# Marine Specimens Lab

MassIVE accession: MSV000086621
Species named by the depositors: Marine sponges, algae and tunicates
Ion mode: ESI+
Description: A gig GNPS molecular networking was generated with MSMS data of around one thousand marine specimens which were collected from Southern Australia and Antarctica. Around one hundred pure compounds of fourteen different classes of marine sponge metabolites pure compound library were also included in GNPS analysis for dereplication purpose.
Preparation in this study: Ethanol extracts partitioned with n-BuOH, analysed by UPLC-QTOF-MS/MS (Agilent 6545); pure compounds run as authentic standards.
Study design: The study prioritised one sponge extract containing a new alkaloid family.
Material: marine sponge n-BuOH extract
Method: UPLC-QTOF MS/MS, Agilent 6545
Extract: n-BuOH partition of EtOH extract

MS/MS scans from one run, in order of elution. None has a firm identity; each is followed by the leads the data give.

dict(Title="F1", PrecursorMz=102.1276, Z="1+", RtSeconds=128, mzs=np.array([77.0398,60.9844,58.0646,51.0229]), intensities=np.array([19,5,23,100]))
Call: Likely formula C6H15N ([M+H]+, ion C6H16N+).

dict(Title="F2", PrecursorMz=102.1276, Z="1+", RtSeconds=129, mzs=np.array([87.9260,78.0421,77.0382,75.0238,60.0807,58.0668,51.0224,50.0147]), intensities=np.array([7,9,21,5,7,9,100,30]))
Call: The ion is C6H16N+. A better scan would help confirm this.

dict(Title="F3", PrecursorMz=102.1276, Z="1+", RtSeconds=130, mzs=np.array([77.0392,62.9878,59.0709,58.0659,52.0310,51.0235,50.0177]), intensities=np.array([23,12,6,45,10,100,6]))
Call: Likely formula C6H15N ([M+H]+, ion C6H16N+).

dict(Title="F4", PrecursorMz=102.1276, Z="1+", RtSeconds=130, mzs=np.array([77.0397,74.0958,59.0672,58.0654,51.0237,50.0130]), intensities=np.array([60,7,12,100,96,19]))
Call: Likely formula C6H15N ([M+H]+, ion C6H16N+).

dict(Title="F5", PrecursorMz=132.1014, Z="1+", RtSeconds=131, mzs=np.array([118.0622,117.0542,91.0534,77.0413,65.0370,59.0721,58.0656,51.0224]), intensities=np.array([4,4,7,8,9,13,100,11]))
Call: The ion is C6H14NO2+. A better scan would help confirm this.
Structure candidates, most likely first: 0.30 Alanine betaine, CC(C(=O)[O-])[N+](C)(C)C as [M+H]+; 0.06 (2-methoxy-2-oxoethyl)-trimethylazanium, COC(=O)C[N+](C)(C)C as [M]+; 0.04 Beta-alanine betaine, C[N+](C)(C)CCC(=O)[O-] as [M+H]+; 0.03 (3-hydroxy-2-oxopropyl)-trimethylazanium, C[N+](C)(C)CC(=O)CO as [M]+; 0.57 something else

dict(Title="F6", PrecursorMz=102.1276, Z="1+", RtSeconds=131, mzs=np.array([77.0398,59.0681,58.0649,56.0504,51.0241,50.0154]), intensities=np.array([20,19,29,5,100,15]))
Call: Likely formula C6H15N ([M+H]+, ion C6H16N+).

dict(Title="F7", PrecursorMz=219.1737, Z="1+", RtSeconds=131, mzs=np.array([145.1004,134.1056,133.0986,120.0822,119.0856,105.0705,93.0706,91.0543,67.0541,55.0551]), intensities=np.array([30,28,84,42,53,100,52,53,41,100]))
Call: Small ions: 105.0705 C8H9+, 91.0543 C7H7+, 55.0551 C4H7+. Possible markers: 91.0543 (benzyl or tropylium).

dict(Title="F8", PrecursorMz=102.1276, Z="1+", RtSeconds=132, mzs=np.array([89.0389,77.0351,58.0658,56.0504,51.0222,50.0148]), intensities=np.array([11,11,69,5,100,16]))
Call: Likely formula C6H15N ([M+H]+, ion C6H16N+).

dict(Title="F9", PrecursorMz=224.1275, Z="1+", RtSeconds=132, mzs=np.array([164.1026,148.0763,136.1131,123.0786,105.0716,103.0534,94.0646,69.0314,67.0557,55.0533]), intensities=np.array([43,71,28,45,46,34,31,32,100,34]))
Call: Best ion formula, uncertain: C12H18NO3+.

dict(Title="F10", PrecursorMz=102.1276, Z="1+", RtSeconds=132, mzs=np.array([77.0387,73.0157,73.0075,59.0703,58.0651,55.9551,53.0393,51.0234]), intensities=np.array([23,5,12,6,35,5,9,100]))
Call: Likely formula C6H15N ([M+H]+, ion C6H16N+).

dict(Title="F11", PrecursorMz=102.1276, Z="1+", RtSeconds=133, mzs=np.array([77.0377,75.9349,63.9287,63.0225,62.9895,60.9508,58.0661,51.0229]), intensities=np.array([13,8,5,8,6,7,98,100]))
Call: Likely formula C6H15N ([M+H]+, ion C6H16N+).

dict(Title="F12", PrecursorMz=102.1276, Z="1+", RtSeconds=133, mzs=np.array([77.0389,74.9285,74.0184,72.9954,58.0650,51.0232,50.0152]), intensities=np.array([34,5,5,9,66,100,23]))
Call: Likely formula C6H15N ([M+H]+, ion C6H16N+).

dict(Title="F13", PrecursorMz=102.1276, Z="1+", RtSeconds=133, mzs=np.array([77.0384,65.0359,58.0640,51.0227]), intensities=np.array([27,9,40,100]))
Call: Likely formula C6H15N ([M+H]+, ion C6H16N+).

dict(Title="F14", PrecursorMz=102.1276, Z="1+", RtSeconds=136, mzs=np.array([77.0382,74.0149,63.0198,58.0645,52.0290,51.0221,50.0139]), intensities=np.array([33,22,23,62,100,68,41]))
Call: The ion is C6H16N+. A better scan would help confirm this. Much of the strong signal is not assigned to this ion.

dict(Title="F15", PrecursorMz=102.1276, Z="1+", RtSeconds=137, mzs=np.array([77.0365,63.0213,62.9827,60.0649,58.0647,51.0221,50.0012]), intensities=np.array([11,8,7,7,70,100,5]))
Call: Likely formula C6H15N ([M+H]+, ion C6H16N+).

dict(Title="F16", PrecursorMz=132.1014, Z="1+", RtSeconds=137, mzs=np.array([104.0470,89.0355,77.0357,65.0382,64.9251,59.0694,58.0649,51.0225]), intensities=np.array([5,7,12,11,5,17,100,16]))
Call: The ion is C6H14NO2+. A better scan would help confirm this.
Structure candidates, most likely first: 0.04 (3-hydroxy-2-oxopropyl)-trimethylazanium, C[N+](C)(C)CC(=O)CO as [M]+; 0.04 Alanine betaine, CC(C(=O)[O-])[N+](C)(C)C as [M]+; 0.03 (2-methoxy-2-oxoethyl)-trimethylazanium, COC(=O)C[N+](C)(C)C as [M]+; 0.89 something else

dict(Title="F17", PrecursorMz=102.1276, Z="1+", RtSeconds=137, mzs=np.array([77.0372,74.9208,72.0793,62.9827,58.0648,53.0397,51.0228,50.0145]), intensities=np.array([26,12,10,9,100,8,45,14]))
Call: Likely formula C6H15N ([M+H]+, ion C6H16N+). Likely class: Organonitrogen compounds.
Structure candidates, most likely first: 0.41 Triethylamine, CCN(CC)CC as [M+H]+; 0.06 trimethyl(propyl)azanium, CCC[N+](C)(C)C as [M]+; 0.05 N,N-dimethylbutylamine, CCCCN(C)C as [M+H]+; 0.03 hexylamine, CCCCCCN as [M+H]+; 0.45 something else

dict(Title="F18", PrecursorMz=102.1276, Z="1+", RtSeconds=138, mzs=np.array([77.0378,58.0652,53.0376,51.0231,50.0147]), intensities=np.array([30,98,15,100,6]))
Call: Likely formula C6H15N ([M+H]+, ion C6H16N+).

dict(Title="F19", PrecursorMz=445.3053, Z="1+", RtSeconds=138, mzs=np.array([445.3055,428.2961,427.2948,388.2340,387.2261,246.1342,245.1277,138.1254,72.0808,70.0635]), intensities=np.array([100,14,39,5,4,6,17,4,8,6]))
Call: Losses from the precursor: H2O to 427.2948. Small ions: 72.0808 C4H10N+.

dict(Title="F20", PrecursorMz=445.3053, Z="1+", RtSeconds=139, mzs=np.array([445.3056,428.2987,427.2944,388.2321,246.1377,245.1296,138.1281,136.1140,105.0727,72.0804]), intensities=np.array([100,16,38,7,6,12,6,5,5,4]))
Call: Losses from the precursor: H2O to 427.2944. Best ion formula, uncertain: C26H41N2O4+.

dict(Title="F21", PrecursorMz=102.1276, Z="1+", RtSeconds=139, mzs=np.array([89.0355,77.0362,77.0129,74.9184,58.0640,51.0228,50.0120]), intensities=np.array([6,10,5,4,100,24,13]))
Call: Likely Triethylamine, CCN(CC)CC (C6H15N, [M+H]+). Likely class: Organonitrogen compounds.
Structure candidates for C6H15N [M+H]+, most likely first: 0.75 Triethylamine, CCN(CC)CC; 0.25 something else

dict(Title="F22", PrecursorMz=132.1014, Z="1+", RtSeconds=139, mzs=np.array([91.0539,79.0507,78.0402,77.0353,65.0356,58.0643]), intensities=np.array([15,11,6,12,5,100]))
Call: The ion is C6H14NO2+. A better scan would help confirm this.
Structure candidates, most likely first: 0.04 (3-hydroxy-2-oxopropyl)-trimethylazanium, C[N+](C)(C)CC(=O)CO as [M]+; 0.04 Alanine betaine, CC(C(=O)[O-])[N+](C)(C)C as [M]+; 0.03 (2-methoxy-2-oxoethyl)-trimethylazanium, COC(=O)C[N+](C)(C)C as [M]+; 0.89 something else

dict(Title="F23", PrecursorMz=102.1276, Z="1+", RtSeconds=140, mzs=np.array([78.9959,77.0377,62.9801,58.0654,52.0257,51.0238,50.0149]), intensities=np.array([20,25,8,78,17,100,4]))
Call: Likely formula C6H15N ([M+H]+, ion C6H16N+).

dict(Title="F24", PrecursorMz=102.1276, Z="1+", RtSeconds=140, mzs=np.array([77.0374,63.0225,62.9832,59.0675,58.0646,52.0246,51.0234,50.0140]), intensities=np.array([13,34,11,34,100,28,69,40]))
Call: Likely formula C6H15N ([M+H]+, ion C6H16N+).

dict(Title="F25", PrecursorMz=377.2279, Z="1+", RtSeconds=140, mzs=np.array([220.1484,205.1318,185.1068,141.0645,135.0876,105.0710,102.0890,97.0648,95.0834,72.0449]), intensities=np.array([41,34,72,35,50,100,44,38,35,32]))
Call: Small ions: 72.0449 C3H6NO+.

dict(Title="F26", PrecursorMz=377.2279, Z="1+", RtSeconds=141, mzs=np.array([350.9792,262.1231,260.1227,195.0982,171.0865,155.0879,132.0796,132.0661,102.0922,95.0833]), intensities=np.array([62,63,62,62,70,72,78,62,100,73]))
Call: Small ions: 102.0922 C5H12NO+.

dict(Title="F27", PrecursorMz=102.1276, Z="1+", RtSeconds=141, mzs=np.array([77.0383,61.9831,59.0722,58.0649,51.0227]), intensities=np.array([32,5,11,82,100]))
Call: Likely formula C6H15N ([M+H]+, ion C6H16N+).

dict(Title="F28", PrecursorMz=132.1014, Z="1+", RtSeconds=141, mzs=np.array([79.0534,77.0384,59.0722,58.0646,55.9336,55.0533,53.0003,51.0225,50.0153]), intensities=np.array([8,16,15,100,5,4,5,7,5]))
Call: Likely formula C6H13NO2 ([M+H]+, ion C6H14NO2+).
Structure candidates, most likely first: 0.32 Alanine betaine, CC(C(=O)[O-])[N+](C)(C)C as [M+H]+; 0.07 (2-methoxy-2-oxoethyl)-trimethylazanium, COC(=O)C[N+](C)(C)C as [M]+; 0.04 Beta-alanine betaine, C[N+](C)(C)CCC(=O)[O-] as [M+H]+; 0.04 (3-hydroxy-2-oxopropyl)-trimethylazanium, C[N+](C)(C)CC(=O)CO as [M]+; 0.53 something else

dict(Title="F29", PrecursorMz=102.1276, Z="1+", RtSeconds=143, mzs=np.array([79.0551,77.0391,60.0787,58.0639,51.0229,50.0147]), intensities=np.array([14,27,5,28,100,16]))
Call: Likely formula C6H15N ([M+H]+, ion C6H16N+).

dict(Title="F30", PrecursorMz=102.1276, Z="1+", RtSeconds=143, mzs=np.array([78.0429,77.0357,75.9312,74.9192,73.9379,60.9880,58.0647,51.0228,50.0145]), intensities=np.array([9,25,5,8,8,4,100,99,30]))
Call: Likely formula C6H15N ([M+H]+, ion C6H16N+).

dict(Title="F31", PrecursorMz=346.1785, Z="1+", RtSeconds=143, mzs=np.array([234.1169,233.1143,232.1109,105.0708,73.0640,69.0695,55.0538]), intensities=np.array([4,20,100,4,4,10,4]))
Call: Fragment formulas: 232.1109 C17H14N+, 105.0708 C8H9+, 73.0640 C4H9O+, 69.0695 C5H9+, 55.0538 C4H7+. Best ion formula, uncertain: C23H24NO2+.

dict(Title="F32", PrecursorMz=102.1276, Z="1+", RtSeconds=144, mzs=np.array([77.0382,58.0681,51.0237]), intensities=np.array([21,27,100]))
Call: The ion is C6H16N+. A better scan would help confirm this.

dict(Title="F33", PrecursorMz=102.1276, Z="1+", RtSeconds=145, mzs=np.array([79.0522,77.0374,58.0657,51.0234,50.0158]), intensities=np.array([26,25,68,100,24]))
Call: Likely formula C6H15N ([M+H]+, ion C6H16N+).

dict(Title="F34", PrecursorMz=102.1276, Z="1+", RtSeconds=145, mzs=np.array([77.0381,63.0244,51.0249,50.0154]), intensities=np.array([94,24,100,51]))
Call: Best ion formula, uncertain: C6H16N+. A better scan would help confirm this. Much of the strong signal is not assigned to this ion.
